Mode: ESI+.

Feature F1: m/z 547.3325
- 547.3323 : 999 [precursor]
- 503.3085 : 48
- 459.2798 : 42 [C20H43O11+ (piece *OCCOCCOCCOCCOCCOCCOCCOCCOCCOCCO)]
- 441.2673 : 23
- 415.2563 : 16
- 397.2432 : 28 [C18H37O9+ (piece *CCOCCOCCOCCOCCOCCOCCOCCOCCO)]
- 371.2301 : 33
- 353.2156 : 39 [C16H33O8+ (piece *CCOCCOCCOCCOCCOCCOCCOCCO)]
- 327.2035 : 26
- 309.1915 : 54 [C14H29O7+ (piece *CCOCCOCCOCCOCCOCCOCCO)]
- 283.1714 : 27
- 266.1656 : 16
- 265.1643 : 61 [C12H25O6+ (piece *CCOCCOCCOCCOCCOCCO)]
- 239.1477 : 15
- 222.1376 : 21
- 221.1377 : 174
- 219.1270 : 19
- 179.1166 : 9
- 178.1163 : 32
- 177.1116 : 477
- 175.0944 : 38
- 134.0880 : 62
- 133.0851 : 640
- 131.0679 : 40
- 107.0694 : 22
- 90.0624 : 37
- 89.0590 : 439 [C4H9O2+ (piece *CCOCCO)]
- 87.0436 : 45 [C4H7O2+]
Annotation: Likely dodecaethylene glycol, OCCOCCOCCOCCOCCOCCOCCOCCOCCOCCOCCOCCO (C24H50O13, [M+H]+). Class: Organooxygen compounds. (p = 0.71). Eluted at 3.1 min.
Chance of each structure for C24H50O13 [M+H]+: dodecaethylene glycol, OCCOCCOCCOCCOCCOCCOCCOCCOCCOCCOCCOCCO, p=0.71; something else, p=0.29

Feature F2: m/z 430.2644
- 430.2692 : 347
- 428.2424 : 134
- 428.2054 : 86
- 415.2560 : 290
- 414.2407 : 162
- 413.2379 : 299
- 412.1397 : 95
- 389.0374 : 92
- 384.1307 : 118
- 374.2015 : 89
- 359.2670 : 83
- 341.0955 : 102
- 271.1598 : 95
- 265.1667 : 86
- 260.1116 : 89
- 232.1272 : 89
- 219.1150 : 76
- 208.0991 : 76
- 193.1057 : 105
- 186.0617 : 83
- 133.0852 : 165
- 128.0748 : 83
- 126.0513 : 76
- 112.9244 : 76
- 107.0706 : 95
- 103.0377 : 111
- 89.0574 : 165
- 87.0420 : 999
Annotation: Precursor loses NH3 to 413.2379. Low-mass fragments fit 107.0706 C4H11O3+, 103.0377 C4H7O3+. Eluted at 3.1 min.

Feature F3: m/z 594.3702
- 594.3722 : 56 [precursor]
- 592.3623 : 413
- 591.3595 : 900
- 548.3373 : 21
- 547.3306 : 45 [C24H51O13+ (loss of CH5NO)]
- 503.3057 : 44 [C22H47O12+ (loss of C3H9NO2)]
- 459.2813 : 25
- 441.2695 : 31
- 415.2545 : 29
- 397.2380 : 27
- 353.2179 : 53
- 327.2023 : 30
- 309.1883 : 60 [C14H29O7+]
- 283.1761 : 26
- 266.1694 : 21
- 265.1643 : 121 [C12H25O6+]
- 222.1413 : 24
- 221.1383 : 168
- 178.1166 : 54
- 177.1117 : 544
- 175.0967 : 63 [C8H15O4+]
- 134.0881 : 87
- 133.0852 : 999
- 131.0698 : 55 [C6H11O3+]
- 117.0905 : 22
- 90.0624 : 25
- 89.0588 : 700 [C4H9O2+]
- 87.0428 : 130
Annotation: Likely formula C25H52O14 ([M+NH4]+, ion C25H56NO14+). Class: Organooxygen compounds. (p = 0.89). Eluted at 3.1 min.
Chance of each structure for C25H52O14 [M+NH4]+: OCCOCCOCCOCCOCCOCCOCCOCCOCCOCCOCCOCCOCO (in silico), p=0.08; OCCOCCOCCOCCOCCOCCOCCOCCOCCOCCOCCOCC(O)CO (in silico), p=0.05; something else, p=0.87

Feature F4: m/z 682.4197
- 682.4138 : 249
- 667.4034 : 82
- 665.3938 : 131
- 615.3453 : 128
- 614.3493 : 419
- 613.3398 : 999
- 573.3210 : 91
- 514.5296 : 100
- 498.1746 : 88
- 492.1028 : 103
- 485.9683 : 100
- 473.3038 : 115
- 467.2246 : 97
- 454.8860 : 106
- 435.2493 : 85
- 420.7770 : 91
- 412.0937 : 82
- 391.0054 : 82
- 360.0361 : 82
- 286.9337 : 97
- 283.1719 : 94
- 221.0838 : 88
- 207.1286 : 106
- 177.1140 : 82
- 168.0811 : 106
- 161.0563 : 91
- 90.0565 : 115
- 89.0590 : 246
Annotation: Ion formula probably C29H64NO16+. A better scan would help confirm this. Much of the strong signal is not assigned to this ion. Eluted at 3.1 min.

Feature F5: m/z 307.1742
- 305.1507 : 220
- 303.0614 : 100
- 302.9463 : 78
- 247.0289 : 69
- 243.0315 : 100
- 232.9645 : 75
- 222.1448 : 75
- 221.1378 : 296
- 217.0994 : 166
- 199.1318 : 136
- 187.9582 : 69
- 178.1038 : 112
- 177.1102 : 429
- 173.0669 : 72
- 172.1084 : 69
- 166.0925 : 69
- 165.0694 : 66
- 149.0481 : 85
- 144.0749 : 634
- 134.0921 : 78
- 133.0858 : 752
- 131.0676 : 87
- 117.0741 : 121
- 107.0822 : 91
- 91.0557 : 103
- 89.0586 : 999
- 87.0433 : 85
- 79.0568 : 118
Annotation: Low-mass fragments fit 89.0586 C4H9O2+, 87.0433 C4H7O2+. Eluted at 3.1 min.

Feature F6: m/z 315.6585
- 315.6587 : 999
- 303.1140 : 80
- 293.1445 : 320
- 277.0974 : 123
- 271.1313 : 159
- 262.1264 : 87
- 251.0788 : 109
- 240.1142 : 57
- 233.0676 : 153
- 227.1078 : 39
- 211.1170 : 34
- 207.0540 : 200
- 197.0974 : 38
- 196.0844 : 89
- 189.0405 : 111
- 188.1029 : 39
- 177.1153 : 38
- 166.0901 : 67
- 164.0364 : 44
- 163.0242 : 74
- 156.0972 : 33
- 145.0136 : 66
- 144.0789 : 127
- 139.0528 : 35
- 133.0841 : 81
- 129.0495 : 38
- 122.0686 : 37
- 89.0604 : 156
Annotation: Low-mass fragments fit 89.0604 C4H9O2+. Eluted at 3.1 min.

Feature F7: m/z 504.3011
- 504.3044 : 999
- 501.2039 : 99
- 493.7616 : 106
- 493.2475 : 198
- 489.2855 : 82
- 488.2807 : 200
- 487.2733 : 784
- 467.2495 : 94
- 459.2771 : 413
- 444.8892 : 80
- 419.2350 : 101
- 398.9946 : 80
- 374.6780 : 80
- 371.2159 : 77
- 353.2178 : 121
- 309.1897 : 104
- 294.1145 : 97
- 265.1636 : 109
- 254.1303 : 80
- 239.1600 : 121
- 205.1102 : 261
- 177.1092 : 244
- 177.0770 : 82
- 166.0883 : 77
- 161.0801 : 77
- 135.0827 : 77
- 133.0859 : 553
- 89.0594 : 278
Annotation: Precursor loses NH3 to 487.2733, CH3NO to 459.2771. Low-mass fragments fit 89.0594 C4H9O2+. Eluted at 3.1 min.

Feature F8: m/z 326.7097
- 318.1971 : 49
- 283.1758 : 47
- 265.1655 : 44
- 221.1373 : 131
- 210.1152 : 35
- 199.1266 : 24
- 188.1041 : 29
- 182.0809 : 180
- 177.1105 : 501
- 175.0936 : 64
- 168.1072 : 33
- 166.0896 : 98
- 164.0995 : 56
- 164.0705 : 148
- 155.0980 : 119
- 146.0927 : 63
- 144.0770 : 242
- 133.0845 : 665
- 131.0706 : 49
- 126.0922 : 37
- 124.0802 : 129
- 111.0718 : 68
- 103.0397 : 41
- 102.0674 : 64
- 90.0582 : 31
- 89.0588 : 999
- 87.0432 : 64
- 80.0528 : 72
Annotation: Low-mass fragments fit 89.0588 C4H9O2+, 87.0432 C4H7O2+. Eluted at 3.2 min.

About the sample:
Organism or sample type: Homo sapiens
Acquired on: maXis
Study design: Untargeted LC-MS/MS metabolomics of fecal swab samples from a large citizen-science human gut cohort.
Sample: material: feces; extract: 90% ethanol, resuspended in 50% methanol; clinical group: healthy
Dataset: AmericanGut3K dataset
